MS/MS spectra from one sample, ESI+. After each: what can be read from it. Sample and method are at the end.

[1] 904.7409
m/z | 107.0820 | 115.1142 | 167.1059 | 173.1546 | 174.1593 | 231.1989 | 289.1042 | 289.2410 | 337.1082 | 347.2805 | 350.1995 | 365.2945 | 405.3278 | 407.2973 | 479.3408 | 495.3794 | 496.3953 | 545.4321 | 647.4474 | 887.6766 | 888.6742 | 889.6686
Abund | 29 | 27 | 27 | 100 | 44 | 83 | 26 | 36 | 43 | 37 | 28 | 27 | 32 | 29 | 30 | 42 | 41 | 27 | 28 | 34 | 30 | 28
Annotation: Ion formula probably C58H98NO6+. Confidence 0.75. tR 7.9 min.
Peak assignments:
- 545.4321 = C38H57O2+
- 495.3794 = C33H51O3+
- 289.1042 = C16H17O5+
- 173.1546 = C10H21O2+
- 167.1059 = C10H15O2+

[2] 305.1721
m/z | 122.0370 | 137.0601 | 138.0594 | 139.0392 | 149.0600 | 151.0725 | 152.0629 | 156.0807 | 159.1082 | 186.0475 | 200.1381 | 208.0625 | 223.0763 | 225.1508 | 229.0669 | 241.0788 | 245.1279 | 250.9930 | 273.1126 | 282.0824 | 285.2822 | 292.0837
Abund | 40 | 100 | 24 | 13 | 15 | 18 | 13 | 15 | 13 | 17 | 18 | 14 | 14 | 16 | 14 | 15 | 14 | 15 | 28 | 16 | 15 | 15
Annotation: Ion formula probably C18H25O4+. This scan alone may not settle the call. tR 2.0 min.

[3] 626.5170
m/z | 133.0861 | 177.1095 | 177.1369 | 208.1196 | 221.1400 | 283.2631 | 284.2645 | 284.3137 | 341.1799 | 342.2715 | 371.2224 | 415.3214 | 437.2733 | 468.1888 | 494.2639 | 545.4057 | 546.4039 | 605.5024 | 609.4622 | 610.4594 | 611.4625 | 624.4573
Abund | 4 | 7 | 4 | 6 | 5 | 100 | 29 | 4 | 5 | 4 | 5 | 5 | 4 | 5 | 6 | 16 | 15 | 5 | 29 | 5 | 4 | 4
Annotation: Ion formula probably C33H72NO9+. Confidence 0.68. tR 7.6 min.
Ranked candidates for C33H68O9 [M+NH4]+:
- CCCCCCCCCCCCCCCCCOCCOCCOCCOCCOCCOCCOCCOCCO, p=0.25
- CCCCCCCCCCCCCCCCOCCOCCOCCOCCOCCOCCOCCOCCOC, p=0.03
- something else, p=0.72
Peak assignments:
- 371.2224 = C16H35O9+
- 341.1799 = C14H29O9+
- 283.2631 = C18H35O2+

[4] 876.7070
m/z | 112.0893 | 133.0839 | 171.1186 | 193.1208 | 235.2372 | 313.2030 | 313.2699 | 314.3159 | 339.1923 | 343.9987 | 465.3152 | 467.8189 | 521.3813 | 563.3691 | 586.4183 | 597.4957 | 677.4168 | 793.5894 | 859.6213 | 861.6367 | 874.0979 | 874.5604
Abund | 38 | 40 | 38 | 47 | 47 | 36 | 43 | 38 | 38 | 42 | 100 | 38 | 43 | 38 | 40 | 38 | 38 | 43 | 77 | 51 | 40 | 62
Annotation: Ion formula probably C56H94NO6+. Confidence 0.60. tR 7.8 min.
Peak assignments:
- 597.4957 = C43H65O+
- 563.3691 = C36H51O5+
- 521.3813 = C31H53O6+
- 339.1923 = C22H27O3+
- 313.2699 = C19H37O3+
- 193.1208 = C12H17O2+

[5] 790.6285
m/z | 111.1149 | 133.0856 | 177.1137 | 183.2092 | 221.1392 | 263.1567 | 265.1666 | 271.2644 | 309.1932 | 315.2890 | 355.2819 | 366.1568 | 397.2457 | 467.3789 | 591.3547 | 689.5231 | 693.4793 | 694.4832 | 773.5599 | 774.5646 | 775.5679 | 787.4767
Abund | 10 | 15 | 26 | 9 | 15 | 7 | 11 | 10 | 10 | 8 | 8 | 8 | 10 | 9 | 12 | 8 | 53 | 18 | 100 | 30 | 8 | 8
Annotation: Ion formula probably C44H89NO8P+. This scan alone may not settle the call. tR 6.7 min.

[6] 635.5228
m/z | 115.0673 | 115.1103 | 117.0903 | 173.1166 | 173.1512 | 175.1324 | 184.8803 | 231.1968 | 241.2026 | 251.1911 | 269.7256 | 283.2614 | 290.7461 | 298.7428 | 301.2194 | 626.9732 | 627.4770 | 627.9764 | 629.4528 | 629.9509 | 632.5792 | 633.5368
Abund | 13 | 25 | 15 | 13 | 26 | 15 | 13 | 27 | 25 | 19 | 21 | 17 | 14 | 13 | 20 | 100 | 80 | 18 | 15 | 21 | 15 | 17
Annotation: Ion formula probably C39H71O6+. This scan alone may not settle the call. tR 9.0 min.

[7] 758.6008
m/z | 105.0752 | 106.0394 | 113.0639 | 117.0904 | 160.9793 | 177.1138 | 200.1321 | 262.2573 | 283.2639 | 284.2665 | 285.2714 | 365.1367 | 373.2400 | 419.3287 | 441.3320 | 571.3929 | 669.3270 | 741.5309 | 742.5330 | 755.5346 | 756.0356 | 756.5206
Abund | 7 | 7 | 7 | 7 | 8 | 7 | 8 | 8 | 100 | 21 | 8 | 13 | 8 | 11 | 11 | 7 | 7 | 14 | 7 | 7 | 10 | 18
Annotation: A weak lead: PE 38:0, C43H86NO8P, [M+H-H2O]+. This scan alone may not settle the call. Confidence 0.68. tR 7.5 min.
Peak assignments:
- 441.3320 = C22H50O6P+
- 419.3287 = C23H48O4P+
- 283.2639 = C18H35O2+
- 117.0904 = C6H13O2+

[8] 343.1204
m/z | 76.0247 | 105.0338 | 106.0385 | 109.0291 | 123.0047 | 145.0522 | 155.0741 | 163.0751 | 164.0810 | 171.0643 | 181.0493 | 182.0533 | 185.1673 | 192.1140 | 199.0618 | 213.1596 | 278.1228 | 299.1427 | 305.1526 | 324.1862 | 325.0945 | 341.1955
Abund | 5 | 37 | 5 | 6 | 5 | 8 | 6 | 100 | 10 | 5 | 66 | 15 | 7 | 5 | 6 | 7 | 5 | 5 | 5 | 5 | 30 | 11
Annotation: Ion formula probably C19H19O6+. This scan alone may not settle the call. Confidence 0.65. tR 2.8 min.
Peak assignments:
- 181.0493 = C9H9O4+
- 171.0643 = C8H11O4+
- 163.0751 = C10H11O2+
- 109.0291 = C6H5O2+
- 105.0338 = C7H5O+

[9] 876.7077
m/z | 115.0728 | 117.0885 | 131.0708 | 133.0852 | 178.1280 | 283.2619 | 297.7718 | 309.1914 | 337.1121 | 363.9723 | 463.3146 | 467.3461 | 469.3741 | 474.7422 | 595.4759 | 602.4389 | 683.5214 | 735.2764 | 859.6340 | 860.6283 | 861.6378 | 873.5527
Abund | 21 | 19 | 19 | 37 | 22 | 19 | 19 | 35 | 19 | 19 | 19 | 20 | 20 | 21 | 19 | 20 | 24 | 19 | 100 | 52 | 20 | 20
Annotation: Ion formula probably C56H94NO6+. This scan alone may not settle the call. tR 7.8 min.

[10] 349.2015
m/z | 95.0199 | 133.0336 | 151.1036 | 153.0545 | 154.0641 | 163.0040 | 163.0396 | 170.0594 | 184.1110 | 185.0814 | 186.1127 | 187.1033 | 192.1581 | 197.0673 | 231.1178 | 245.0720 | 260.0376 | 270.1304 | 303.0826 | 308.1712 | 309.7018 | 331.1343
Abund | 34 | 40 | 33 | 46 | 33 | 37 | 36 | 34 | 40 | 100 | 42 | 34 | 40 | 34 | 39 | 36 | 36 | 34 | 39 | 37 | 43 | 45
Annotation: Ion formula probably C20H29O5+. tR 2.2 min.

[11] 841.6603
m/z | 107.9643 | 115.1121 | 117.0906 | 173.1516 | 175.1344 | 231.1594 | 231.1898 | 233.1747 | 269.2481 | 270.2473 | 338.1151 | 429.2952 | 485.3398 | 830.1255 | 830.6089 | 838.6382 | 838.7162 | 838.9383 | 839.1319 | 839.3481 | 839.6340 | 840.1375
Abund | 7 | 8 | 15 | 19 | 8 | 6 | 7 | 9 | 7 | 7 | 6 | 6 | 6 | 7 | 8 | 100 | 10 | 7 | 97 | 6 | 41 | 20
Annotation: Ion formula probably C52H89O8+. tR 9.7 min.

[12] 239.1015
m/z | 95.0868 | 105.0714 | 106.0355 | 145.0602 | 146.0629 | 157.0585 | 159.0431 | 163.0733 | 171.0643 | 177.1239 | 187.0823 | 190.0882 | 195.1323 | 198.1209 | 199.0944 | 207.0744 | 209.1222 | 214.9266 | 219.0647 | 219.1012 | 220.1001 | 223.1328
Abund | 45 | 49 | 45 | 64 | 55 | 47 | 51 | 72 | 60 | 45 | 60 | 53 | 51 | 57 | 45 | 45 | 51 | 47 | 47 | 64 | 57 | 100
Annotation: Ion formula probably C11H15N2O4+. This scan alone may not settle the call. tR 2.6 min.

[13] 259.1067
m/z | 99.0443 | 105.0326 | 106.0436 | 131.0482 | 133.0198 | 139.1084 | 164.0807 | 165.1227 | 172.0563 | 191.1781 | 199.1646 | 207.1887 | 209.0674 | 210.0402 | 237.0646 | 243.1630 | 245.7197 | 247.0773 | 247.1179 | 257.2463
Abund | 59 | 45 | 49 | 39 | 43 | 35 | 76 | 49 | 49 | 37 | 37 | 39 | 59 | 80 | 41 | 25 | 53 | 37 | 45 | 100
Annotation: Ion formula probably C12H16N2NaO3+. This ion alone may not settle the call. tR 4.1 min.

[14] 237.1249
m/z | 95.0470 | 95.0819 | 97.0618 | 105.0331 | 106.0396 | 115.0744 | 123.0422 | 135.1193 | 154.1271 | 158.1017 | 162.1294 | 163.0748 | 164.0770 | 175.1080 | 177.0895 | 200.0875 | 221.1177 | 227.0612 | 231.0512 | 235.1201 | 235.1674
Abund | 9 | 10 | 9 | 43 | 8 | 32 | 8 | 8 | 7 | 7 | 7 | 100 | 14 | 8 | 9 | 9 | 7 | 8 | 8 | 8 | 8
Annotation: Ion formula probably C12H17N2O3+. This scan alone may not settle the call. Confidence 0.66. tR 4.2 min.
Peak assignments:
- 177.0895 = C11H13O2+ loss of CH4N2O
- 163.0748 = C10H11O2+ loss of C2H6N2O
- 123.0422 = C7H7O2+
- 115.0744 = C6H11O2+
- 105.0331 = C7H5O+
- 95.0470 = C6H7O+

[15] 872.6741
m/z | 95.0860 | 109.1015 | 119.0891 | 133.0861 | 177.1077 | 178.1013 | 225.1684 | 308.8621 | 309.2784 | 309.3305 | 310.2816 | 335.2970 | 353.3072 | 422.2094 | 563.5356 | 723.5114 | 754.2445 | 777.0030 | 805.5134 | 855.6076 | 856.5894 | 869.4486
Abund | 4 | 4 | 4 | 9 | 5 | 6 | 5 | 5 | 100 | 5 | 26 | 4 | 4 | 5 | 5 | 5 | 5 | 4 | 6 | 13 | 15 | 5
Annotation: Ion formula probably C49H95NO9P+. This ion alone may not settle the call. Confidence 0.55. tR 7.6 min.
Peak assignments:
- 563.5356 = C37H71O3+
- 309.2784 = C20H37O2+
- 109.1015 = C8H13+
- 95.0860 = C7H11+

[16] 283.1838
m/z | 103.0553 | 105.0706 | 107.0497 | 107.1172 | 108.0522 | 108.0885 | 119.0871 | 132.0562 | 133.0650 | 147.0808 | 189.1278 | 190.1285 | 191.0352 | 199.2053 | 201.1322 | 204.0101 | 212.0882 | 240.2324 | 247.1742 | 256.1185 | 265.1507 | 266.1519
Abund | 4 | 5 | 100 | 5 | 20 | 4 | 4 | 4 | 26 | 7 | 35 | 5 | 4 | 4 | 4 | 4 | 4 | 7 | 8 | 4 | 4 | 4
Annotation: Ion formula probably C18H23N2O+. Confidence 0.84. tR 4.3 min.
Peak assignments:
- 266.1519 = C18H20NO+ loss of NH3
- 189.1278 = C13H17O+ loss of C5H6N2
- 147.0808 = C10H11O+
- 133.0650 = C9H9O+
- 107.0497 = C7H7O+
- 105.0706 = C8H9+
- 103.0553 = C8H7+

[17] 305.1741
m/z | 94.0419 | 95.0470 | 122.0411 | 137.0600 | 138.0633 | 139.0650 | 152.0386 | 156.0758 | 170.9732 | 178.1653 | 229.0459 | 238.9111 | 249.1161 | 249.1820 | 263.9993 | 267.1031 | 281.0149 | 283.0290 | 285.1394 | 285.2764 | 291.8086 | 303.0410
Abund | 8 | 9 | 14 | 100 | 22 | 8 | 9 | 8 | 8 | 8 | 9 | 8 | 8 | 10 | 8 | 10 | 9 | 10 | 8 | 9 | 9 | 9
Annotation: Ion formula probably C18H25O4+. This scan alone may not settle the call. Confidence 0.76. tR 2.1 min.
Peak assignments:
- 249.1820 = C16H25O2+ loss of C2O2
- 137.0600 = C8H9O2+
- 95.0470 = C6H7O+

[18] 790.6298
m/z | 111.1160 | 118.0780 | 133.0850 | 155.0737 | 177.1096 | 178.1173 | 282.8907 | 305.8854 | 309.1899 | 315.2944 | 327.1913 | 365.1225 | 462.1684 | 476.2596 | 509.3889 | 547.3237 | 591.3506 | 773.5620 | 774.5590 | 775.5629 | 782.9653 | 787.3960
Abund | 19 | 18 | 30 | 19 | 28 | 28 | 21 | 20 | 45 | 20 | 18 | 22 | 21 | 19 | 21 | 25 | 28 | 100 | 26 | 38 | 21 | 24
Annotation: Ion formula probably C44H89NO8P+. tR 6.6 min.

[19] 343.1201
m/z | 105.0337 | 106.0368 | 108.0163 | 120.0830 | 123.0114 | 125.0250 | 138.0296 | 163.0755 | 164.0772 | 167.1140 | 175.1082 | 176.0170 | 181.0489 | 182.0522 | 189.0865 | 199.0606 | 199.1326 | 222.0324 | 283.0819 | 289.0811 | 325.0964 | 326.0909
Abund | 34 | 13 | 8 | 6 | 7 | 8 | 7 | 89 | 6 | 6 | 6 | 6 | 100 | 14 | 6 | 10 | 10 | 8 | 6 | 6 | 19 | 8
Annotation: Ion formula probably C19H19O6+. This scan alone may not settle the call. Confidence 0.70. tR 2.7 min.
Peak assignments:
- 289.0811 = C19H13O3+ loss of 3 H2O
- 199.0606 = C9H11O5+
- 181.0489 = C9H9O4+
- 163.0755 = C10H11O2+
- 105.0337 = C7H5O+

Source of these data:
Organism or sample type: Homo sapiens
Instrument: maXis
Study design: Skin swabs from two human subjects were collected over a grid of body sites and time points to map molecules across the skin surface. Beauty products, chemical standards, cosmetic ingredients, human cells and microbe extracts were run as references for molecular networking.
Sample: material: skin swab
Study: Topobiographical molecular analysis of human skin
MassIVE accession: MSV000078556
